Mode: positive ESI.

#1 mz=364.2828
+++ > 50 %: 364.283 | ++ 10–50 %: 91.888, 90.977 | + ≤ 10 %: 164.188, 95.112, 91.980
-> The ion is C20H39NNaO3+. This ion alone may not settle the call. tR 4.9 min.

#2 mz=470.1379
+++ > 50 %: 470.138 [C26H22FNNaO5+ precursor], 230.079 [C11H13NNaO3+] | ++ 10–50 %: 354.092 [C21H14FNNaO2+], 342.091, 263.048, 242.079 [C12H13NNaO3+], 231.082, 91.888 | + ≤ 10 %: 454.068, 431.253, 405.472, 400.198, 398.316, 356.732, 335.108, 331.669, 267.793, 264.052, 258.074 [C12H13NNaO4+], 138.116, 100.883, 95.086 [C7H11+], 93.070 [C7H9+], 90.977, 89.060, 72.079, 67.976
-> Best ion formula, uncertain: C26H22FNNaO5+. This ion alone may not settle the call. tR 5.0 min.

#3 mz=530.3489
+++ > 50 %: 133.102 [C10H13+] | ++ 10–50 %: 189.113 [C9H17O4+], 171.102 [C9H15O3+], 149.096 [C10H13O+], 134.105 | + ≤ 10 %: 430.198, 261.874, 230.809, 153.091 [C9H13O2+], 127.076, 125.096, 111.081 [C7H11O+], 109.065, 105.070, 99.044, 97.008, 95.085, 91.054, 85.065 [C5H9O+], 85.029, 81.070, 69.034, 64.978, 57.070
-> C31H48NO6+; most likely C31H44O6 as [M+NH4]+. No structure assigned. Likely class: Benzene and substituted derivatives. tR 5.8 min.

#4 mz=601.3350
+++ > 50 %: 341.305 [C21H41O3+] | ++ 10–50 %: 342.309, 155.011 [C3H8O5P+], 133.086 [C6H13O3+], 98.984 [H4O4P+], 95.086 [C7H11+], 89.060 [C4H9O2+], 85.101 [C6H13+], 57.070 [C4H9+] | + ≤ 10 %: 596.329, 516.531, 428.105, 269.984, 249.832, 177.112, 161.160, 135.117 [C10H15+], 109.101 [C8H13+], 97.101 [C7H13+], 83.086 [C6H11+], 71.086 [C5H11+], 67.055, 55.989
-> Probably LPI 18:0, C27H53O12P, as [M+H]+. tR 6.0 min.

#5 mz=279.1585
+++ > 50 %: 149.024 [C8H5O3+] | ++ 10–50 %: 239.118, 225.102, 95.086 [C7H11+], 90.977, 81.070 [C6H9+] | + ≤ 10 %: 254.780, 246.108, 208.888, 191.105, 151.099, 150.027, 146.060, 144.999, 115.076 [C6H11O2+], 107.086 [C8H11+], 98.056, 71.086 [C5H11+], 57.070 [C4H9+]
-> Best ion formula, uncertain: C16H23O4+. Likely class: Benzene and substituted derivatives. This scan alone may not settle the call. tR 7.5 min.
Possible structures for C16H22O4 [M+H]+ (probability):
Dibutyl phthalate, CCCCOC(=O)c1ccccc1C(=O)OCCCC 0.08
Diisobutyl phthalate, CC(C)COC(=O)c1ccccc1C(=O)OCC(C)C 0.03
something else 0.89

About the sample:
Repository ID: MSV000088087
